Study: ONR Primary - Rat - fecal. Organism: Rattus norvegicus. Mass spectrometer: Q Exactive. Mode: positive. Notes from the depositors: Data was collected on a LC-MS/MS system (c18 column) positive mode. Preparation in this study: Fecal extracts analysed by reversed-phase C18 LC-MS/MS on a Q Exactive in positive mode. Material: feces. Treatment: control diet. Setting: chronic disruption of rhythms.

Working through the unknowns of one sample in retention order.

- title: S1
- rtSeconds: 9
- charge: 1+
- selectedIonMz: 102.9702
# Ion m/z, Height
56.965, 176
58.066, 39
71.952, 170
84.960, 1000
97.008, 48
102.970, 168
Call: Likely inorganic or metal-containing ion.

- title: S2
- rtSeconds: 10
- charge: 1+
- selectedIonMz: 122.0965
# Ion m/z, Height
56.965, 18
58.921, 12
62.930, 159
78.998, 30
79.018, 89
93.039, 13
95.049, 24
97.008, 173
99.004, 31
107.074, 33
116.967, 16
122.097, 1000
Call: Best ion formula, uncertain: C8H12N+.

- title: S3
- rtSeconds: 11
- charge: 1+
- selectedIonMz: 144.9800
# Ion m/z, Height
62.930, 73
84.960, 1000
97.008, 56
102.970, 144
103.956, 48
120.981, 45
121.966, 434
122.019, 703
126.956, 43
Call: Likely inorganic or metal-containing ion.

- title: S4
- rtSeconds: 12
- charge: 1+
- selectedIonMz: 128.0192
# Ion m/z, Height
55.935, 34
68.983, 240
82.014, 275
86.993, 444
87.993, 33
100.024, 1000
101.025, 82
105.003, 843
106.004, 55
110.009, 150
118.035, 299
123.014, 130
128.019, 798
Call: Probably not a sample metabolite as such: magnesium adduct ion, MgC3H6NO3+.

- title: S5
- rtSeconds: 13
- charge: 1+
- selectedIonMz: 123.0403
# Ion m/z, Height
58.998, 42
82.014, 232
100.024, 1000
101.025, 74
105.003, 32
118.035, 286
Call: Probably not a sample metabolite as such: magnesium adduct ion, MgC4H7N2O+.

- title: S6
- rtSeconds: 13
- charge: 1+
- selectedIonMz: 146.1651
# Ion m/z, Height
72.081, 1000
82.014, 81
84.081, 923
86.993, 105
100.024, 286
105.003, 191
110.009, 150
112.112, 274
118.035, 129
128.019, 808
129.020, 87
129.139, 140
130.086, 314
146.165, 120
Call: spermidine, NCCCCNCCCN; C7H19N3, [M+H]+. No standard was run. Much of the strong signal is not assigned to this ion.

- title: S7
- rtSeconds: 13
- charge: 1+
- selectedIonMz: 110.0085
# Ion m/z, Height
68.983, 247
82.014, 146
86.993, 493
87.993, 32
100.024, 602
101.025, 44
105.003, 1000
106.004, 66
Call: Probably not a sample metabolite as such: magnesium adduct ion, MgC3H4NO2+.

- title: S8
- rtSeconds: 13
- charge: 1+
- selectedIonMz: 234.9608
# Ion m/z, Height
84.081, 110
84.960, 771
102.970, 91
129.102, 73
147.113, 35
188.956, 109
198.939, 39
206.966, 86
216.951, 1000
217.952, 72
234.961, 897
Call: Likely inorganic or metal-containing ion.

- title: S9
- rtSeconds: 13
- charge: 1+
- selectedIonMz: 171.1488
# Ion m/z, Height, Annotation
72.045, 64, C3H6NO+ loss of C6H13N
72.081, 33, 
84.081, 31, 
88.953, 33, 
89.071, 33, 
100.076, 1000, C5H10NO+ loss of C4H9N
110.072, 52, 
129.021, 30, 
130.017, 182, 
148.027, 50, 
148.977, 51, 
171.149, 603, C9H19N2O+ (precursor)
Call: Ion formula C9H19N2O+; adduct and structure open. A better scan would help confirm this.

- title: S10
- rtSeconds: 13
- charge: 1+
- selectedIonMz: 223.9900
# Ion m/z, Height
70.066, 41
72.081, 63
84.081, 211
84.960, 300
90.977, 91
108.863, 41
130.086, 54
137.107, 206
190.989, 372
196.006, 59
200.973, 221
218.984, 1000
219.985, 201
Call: Likely metal adduct ion.

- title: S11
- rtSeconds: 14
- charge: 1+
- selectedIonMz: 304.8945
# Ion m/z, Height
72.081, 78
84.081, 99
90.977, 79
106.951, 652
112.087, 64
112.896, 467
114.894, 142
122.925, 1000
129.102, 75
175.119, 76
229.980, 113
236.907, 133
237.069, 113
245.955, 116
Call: Likely inorganic or metal-containing ion. A better scan would help confirm this.

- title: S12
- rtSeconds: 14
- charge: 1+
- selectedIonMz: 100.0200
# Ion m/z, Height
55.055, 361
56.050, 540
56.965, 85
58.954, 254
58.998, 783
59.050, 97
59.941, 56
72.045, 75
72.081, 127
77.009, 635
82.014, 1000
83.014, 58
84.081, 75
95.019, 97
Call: Formula: undetermined. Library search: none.

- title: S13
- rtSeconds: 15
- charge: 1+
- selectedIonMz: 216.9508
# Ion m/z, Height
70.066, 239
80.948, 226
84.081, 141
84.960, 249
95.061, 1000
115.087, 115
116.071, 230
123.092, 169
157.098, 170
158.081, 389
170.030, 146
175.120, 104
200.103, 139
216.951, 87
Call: Likely inorganic or metal-containing ion. A better scan would help confirm this.

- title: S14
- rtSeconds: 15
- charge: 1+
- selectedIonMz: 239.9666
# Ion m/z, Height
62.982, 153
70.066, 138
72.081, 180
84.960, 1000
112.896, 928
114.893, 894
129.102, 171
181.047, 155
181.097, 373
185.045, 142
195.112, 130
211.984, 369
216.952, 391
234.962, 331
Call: Likely inorganic or metal-containing ion. A better scan would help confirm this.

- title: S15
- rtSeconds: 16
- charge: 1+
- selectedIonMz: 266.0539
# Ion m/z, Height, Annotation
70.066, 34, 
84.081, 65, C5H10N+ loss of C4H3KN2O4
98.976, 80, 
112.896, 127, 
114.893, 647, 
116.986, 34, 
134.033, 1000, 
144.981, 57, 
150.007, 441, C4H5KN3O+ loss of C5H8O3
158.997, 69, 
218.984, 59, 
219.985, 68, 
238.065, 47, 
266.054, 498, C9H13KN3O4+ (precursor)
Call: Likely formula C9H13N3O4 ([M+K]+, ion C9H13KN3O4+). A better scan would help confirm this.
Candidates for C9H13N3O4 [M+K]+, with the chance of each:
Deoxycytidine, N=c1ccn(C2CC(O)C(CO)O2)c(O)n1, p=0.23
something else, p=0.77
